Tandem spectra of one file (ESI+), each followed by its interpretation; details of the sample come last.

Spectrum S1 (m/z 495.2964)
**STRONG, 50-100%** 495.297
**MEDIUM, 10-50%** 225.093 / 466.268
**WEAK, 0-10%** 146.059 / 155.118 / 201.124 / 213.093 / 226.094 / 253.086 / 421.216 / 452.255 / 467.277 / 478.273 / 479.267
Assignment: Likely formula C28H38N4O4 ([M+H]+, ion C28H39N4O4+). It comes off at 144 s.

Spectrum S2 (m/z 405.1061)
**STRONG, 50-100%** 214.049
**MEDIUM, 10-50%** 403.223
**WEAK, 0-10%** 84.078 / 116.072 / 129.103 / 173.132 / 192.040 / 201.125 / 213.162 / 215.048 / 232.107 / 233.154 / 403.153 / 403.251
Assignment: Likely (2-oxo-2,3-dihydro-1H-indol-3-yl)acetic acid, O=C(O)CC1C(O)=Nc2ccccc21 (C10H9NO3, [2M+Na]+). Class: Indoles and derivatives. This ion alone may not settle the call. Confidence 0.72. It comes off at 145 s.
Peak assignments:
  m/z 214.049 C12H8NO3+

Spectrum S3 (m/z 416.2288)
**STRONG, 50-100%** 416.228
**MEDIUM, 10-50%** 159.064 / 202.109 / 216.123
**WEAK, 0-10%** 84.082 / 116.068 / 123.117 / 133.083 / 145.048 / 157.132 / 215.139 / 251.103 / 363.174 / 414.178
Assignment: Ion formula probably C20H34NO8+. This scan alone may not settle the call. It comes off at 151 s.

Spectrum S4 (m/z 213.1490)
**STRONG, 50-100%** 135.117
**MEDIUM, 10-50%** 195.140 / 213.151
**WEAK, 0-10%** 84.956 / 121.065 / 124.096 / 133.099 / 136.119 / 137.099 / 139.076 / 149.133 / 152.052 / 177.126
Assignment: Likely formula C12H20O3 ([M+H]+, ion C12H21O3+). This scan alone may not settle the call. Confidence 0.91. It comes off at 156 s.
Candidates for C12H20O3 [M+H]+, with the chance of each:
  cucurbic acid, CCC=CCC1C(O)CCC1CC(=O)O, p=0.44
  CCC=CCC1CCC(O)C1CC(=O)O, p=0.04
  CCCCCC12OC(=O)CC1CCC2O, p=0.03
  something else, p=0.49
Peak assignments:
  m/z 135.117 C10H15+
  m/z 139.076 C8H11O2+
  m/z 149.133 C11H17+
  m/z 213.151 precursor

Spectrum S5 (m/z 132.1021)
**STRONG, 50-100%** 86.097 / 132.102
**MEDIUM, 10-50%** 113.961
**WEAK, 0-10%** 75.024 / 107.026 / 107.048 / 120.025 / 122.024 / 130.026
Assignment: Likely formula C6H13NO2 ([M+H]+, ion C6H14NO2+). Class: Carboxylic acids and derivatives. This scan alone may not settle the call. Confidence 0.92. It comes off at 158 s.
Candidates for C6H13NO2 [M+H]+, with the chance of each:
  Isoleucine, CCC(C)C(N)C(=O)O, p=0.17
  Leucine, CC(C)CC(N)C(=O)O, p=0.04
  something else, p=0.79
Peak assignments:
  m/z 86.097 C5H12N+
  m/z 132.102 precursor

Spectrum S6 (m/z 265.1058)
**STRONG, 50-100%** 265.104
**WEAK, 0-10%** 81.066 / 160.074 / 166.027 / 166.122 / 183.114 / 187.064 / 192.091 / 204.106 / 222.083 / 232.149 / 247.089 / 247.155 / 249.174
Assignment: Ion formula probably C12H18NaO5+. This ion alone may not settle the call. It comes off at 159 s.

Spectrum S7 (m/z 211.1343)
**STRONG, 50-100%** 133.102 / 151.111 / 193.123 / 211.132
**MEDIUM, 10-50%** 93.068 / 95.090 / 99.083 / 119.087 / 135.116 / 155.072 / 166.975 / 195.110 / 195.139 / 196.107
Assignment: Ion formula C12H19O3+; adduct and structure open. This scan alone may not settle the call. It comes off at 159 s.

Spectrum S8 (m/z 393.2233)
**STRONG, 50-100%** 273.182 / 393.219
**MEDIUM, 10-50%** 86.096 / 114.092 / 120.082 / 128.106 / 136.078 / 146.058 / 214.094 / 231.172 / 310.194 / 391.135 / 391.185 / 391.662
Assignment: Fragments with one fitting formula: 120.082 C8H10N+, 114.092 C6H12NO+. It comes off at 161 s.

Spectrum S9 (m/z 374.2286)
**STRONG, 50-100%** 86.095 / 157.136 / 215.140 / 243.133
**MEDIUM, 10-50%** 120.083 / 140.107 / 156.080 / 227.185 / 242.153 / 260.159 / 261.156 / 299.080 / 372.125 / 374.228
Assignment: Ion formula probably C17H32N3O6+. This scan alone may not settle the call. It comes off at 161 s.

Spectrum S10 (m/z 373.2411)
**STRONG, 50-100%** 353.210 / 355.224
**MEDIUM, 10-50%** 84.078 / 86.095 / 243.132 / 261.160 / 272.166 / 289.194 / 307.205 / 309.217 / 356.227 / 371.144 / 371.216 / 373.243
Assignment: Not annotated. It comes off at 163 s.

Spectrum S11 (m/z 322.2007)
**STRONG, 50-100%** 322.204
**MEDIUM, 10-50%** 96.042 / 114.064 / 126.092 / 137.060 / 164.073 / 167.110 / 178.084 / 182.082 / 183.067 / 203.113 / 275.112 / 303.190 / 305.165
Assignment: Ion formula probably C18H28NO4+. This scan alone may not settle the call. It comes off at 170 s.

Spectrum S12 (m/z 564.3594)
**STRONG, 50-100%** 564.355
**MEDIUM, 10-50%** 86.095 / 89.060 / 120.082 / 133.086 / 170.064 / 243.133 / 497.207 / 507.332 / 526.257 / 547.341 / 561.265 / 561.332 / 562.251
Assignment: Fragments with one fitting formula: 120.082 C8H10N+, 89.060 C4H9O2+. Often a marker: 120.082 (phenylalanine immonium), 89.060 (polyethylene glycol unit); isomers are possible. It comes off at 174 s.

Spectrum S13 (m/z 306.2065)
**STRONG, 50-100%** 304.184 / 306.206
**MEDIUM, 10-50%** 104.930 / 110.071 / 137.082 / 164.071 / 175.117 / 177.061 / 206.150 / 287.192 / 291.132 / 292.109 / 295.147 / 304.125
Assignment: Ion formula probably C18H28NO3+. Some main peaks are unassigned, so the spectrum may be mixed. It comes off at 175 s.

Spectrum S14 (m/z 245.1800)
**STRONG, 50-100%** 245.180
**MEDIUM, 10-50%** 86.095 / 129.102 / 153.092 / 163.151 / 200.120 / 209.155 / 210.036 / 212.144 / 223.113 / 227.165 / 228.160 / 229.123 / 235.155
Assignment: No confident match or formula. It comes off at 180 s.

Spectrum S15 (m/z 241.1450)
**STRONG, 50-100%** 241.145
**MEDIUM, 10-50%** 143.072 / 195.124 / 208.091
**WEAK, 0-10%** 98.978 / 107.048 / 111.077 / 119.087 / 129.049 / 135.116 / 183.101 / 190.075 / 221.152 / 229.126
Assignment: Ion formula probably C13H21O4+. This scan alone may not settle the call. It comes off at 183 s.

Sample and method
Species: Mus musculus
MS platform: maXis
Genotype: Cd8a knockout
Time: 6 months
Treatment: normal chow diet
Strain: C57Bl/6
Material: feces
Health: NASH, CD8KO
Extract: ethanol-water (9:1)
Antibiotics: none
Method: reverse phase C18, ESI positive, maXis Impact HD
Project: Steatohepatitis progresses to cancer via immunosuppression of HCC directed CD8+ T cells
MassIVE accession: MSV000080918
